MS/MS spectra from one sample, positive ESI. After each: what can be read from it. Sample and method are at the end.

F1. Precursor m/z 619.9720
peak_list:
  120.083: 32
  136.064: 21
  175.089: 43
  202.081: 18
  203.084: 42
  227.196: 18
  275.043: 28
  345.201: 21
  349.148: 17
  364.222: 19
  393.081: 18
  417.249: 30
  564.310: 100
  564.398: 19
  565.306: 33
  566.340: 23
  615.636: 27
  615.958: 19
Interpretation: Small ions: 120.083 C8H10N+. Possible markers: 120.083 (phenylalanine immonium). It comes off at 303 s.

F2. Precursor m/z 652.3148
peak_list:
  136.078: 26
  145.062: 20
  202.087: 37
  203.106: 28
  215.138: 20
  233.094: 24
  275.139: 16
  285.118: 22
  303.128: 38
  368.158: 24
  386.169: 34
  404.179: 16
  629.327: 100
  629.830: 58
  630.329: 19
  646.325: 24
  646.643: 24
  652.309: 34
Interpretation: Small ions: 145.062 C5H9N2O3+, 136.078 C8H10NO+. Possible markers: 136.078 (tyrosine immonium). It comes off at 221 s.

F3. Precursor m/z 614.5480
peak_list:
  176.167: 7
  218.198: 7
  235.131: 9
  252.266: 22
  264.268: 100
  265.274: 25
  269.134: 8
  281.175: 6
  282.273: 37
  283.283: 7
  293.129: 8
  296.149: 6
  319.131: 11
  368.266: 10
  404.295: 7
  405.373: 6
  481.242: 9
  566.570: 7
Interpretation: Best ion formula, uncertain: C40H72NO3+. It comes off at 725 s.

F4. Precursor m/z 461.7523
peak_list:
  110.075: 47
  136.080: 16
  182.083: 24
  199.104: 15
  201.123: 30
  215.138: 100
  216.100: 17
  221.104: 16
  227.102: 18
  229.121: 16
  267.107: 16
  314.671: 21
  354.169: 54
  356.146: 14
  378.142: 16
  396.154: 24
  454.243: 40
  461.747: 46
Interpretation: Unassigned. It comes off at 188 s.

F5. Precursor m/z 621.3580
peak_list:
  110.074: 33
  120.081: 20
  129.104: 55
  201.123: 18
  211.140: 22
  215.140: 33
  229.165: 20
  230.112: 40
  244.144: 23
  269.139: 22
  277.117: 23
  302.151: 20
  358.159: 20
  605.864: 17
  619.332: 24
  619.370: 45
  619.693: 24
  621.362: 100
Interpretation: Small ions: 129.104 C6H13N2O+. It comes off at 240 s.

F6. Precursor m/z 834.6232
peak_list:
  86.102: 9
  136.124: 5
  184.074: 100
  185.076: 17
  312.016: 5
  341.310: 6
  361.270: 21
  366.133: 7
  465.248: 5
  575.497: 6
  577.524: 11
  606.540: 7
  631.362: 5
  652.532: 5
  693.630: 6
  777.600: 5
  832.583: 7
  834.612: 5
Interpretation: Best ion formula, uncertain: C45H89NO10P+. This spectrum alone may not be enough to confirm it. It comes off at 800 s.
Peaks: 341.310: C21H41O3+; 577.524: C37H69O4+; 652.532: C35H75NO7P+ (loss of C10H14O3)

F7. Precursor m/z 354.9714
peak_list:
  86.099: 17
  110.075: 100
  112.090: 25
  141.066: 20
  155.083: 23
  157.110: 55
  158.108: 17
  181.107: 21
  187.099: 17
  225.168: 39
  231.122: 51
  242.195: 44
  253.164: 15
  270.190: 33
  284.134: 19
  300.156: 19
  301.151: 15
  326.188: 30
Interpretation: Unassigned. It comes off at 220 s.

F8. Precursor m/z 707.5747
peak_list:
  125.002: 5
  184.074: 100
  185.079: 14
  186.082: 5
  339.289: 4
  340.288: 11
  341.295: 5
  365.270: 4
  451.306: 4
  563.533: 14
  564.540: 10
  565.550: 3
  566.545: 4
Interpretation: Tentatively the lipid PC O-31:0 (C39H80NO7P, [M+H]+). The selected precursor is its M+1 isotope peak. It comes off at 493 s.

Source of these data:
Organism or sample type: Homo sapiens
Acquired on: maXis
Sample: extract: ethyl acetate and methanol; clinical group: cystic fibrosis; material: sputum; method: Bruker maXis Impact II, C18 reversed-phase LC-MS/MS
Title: Longitudinal CF Sputum Samples
Repository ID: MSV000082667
